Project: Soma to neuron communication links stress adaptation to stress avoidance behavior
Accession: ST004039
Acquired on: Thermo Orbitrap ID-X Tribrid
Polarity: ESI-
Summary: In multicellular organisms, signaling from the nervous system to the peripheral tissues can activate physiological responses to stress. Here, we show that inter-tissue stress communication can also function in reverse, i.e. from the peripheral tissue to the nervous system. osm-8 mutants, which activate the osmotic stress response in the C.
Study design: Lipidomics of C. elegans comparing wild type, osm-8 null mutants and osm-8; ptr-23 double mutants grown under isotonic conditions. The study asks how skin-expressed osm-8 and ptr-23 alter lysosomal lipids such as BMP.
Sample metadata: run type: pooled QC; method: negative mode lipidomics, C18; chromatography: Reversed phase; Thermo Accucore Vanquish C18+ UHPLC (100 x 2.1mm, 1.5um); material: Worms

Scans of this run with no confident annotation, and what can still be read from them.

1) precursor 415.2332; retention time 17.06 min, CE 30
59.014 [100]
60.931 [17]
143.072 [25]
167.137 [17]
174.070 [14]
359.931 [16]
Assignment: Best ion formula, uncertain: C21H35O8-. Estimated probability 0.74. The spectrum may be mixed.
Peak assignments: 143.072 C7H11O3-; 59.014 C2H3O2-

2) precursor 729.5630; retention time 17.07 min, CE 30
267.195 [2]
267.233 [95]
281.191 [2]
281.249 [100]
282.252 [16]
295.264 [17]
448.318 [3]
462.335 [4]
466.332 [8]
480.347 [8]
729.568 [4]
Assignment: Likely the lipid PE O-36:2 (C41H80NO7P, [M-H]-). What was isolated is the M+1 isotope of that ion. Estimated probability 0.89.

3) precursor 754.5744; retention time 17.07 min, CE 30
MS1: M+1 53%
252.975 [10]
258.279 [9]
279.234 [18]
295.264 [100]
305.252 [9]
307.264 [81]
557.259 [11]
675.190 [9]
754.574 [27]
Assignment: C43H81NO7P-; most likely C43H82NO7P as [M-H]-. No structure assigned. Likely class: Glycerophospholipids. Estimated probability 0.93.
Peak assignments: 754.574 precursor; 307.264 C20H35O2-; 295.264 C19H35O2-

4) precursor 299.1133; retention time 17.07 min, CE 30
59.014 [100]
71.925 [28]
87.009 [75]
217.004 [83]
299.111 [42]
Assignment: Best ion formula, uncertain: C14H19O7-. Estimated probability 0.72. The spectrum may be mixed.
Peak assignments: 299.111 precursor; 87.009 C3H3O3-; 59.014 C2H3O2-

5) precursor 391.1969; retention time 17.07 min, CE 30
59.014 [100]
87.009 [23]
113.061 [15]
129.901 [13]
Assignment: Best ion formula, uncertain: C18H31O9-. Estimated probability 0.66. The spectrum may be mixed.
Peak assignments: 113.061 C6H9O2-; 87.009 C3H3O3-; 59.014 C2H3O2-

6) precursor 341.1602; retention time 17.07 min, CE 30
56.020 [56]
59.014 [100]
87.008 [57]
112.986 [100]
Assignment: Best ion formula, uncertain: C17H25O7-. Estimated probability 0.88. The spectrum may be mixed.
Peak assignments: 87.008 C3H3O3-; 59.014 C2H3O2-

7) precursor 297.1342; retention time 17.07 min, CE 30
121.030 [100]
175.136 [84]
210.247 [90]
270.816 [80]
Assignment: Ion formula C15H21O6-; adduct and structure open. A better scan would help confirm this. The spectrum may be mixed.

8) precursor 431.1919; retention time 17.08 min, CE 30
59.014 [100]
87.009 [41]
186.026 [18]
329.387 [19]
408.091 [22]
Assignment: Best ion formula, uncertain: C20H31O10-. Estimated probability 0.90. The spectrum may be mixed.
Peak assignments: 87.009 C3H3O3-; 59.014 C2H3O2-

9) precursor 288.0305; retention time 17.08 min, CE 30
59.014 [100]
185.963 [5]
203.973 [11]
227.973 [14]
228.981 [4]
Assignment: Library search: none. Candidate ion formulas, none certain: C11H12Cl2N3O2- (69% of fragment height). The spectrum may be mixed.

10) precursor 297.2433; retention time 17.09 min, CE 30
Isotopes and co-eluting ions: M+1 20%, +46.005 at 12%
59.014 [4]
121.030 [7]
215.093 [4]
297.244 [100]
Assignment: Ion formula C18H33O3-; adduct and structure open.

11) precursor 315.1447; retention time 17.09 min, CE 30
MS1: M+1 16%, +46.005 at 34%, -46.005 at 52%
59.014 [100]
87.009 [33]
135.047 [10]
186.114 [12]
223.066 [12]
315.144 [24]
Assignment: Best ion formula, uncertain: C15H23O7-. Estimated probability 0.81.
Peak assignments: 315.144 precursor; 87.009 C3H3O3-; 59.014 C2H3O2-

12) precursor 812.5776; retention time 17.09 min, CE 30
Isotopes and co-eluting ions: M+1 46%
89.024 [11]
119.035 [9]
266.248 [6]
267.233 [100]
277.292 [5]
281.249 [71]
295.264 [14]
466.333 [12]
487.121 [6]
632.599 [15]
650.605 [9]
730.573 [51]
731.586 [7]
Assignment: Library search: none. Formula: undetermined.

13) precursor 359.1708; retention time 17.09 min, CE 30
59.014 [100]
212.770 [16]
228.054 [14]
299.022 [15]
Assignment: Best ion formula, uncertain: C17H27O8-. Estimated probability 0.85. The spectrum may be mixed.
Peak assignments: 59.014 C2H3O2-

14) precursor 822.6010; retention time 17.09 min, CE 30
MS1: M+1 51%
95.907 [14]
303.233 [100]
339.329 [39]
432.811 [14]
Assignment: C47H85NO8P-; most likely C47H86NO8P as [M-H]-. No structure assigned. Likely class: Glycerophospholipids. A better scan would help confirm this. Estimated probability 0.93.
Peak assignments: 303.233 C20H31O2-

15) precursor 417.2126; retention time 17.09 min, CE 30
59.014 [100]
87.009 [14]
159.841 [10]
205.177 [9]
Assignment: Best ion formula, uncertain: C20H33O9-. Estimated probability 0.64. The spectrum may be mixed.
Peak assignments: 87.009 C3H3O3-; 59.014 C2H3O2-

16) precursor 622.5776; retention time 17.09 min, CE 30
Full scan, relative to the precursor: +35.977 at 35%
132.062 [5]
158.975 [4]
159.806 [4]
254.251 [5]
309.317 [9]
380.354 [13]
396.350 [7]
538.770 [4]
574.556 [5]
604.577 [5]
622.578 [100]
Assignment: Ion formula C39H76NO4-; adduct and structure open. A better scan would help confirm this.

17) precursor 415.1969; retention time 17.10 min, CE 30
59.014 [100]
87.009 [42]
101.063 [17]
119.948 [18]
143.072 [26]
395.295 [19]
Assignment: Best ion formula, uncertain: C20H31O9-. Estimated probability 0.71. The spectrum may be mixed.
Peak assignments: 143.072 C7H11O3-; 87.009 C3H3O3-; 59.014 C2H3O2-

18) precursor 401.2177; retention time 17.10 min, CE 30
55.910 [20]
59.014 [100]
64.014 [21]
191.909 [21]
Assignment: Best ion formula, uncertain: C20H33O8-. Estimated probability 0.89. The spectrum may be mixed.
Peak assignments: 59.014 C2H3O2-

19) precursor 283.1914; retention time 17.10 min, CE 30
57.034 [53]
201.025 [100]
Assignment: Ion formula C16H27O4-; adduct and structure open. A better scan would help confirm this. The spectrum may be mixed.

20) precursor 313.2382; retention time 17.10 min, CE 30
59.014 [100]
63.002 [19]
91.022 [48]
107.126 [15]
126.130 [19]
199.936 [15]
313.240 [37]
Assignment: Best ion formula, uncertain: C18H33O4-. The spectrum may be mixed.

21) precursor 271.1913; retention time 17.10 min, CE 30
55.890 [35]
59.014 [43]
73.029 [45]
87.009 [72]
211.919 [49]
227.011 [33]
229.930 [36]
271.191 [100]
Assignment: Best ion formula, uncertain: C15H27O4-. Estimated probability 0.65. The spectrum may be mixed.
Peak assignments: 271.191 precursor; 87.009 C3H3O3-; 73.029 C3H5O2-; 59.014 C2H3O2-

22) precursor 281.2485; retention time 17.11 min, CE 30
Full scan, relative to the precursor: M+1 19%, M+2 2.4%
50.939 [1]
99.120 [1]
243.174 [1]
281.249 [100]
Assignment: Best ion formula, uncertain: C18H33O2-. A better scan would help confirm this.

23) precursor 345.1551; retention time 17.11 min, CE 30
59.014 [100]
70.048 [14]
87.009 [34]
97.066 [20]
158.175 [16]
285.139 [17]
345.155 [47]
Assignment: Best ion formula, uncertain: C16H25O8-. Estimated probability 0.81. The spectrum may be mixed.
Peak assignments: 345.155 precursor; 97.066 C6H9O-; 87.009 C3H3O3-; 59.014 C2H3O2-

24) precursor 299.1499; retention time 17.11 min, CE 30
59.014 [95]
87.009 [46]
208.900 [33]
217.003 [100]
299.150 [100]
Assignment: Best ion formula, uncertain: C15H23O6-. A better scan would help confirm this. Estimated probability 0.71. The spectrum may be mixed.
Peak assignments: 299.150 precursor; 87.009 C3H3O3-; 59.014 C2H3O2-

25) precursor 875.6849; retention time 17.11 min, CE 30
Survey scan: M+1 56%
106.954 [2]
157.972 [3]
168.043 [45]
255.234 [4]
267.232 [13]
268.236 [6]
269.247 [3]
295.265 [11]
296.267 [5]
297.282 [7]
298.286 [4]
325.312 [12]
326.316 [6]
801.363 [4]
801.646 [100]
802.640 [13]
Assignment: Best ion formula, uncertain: C48H96N2O9P-.
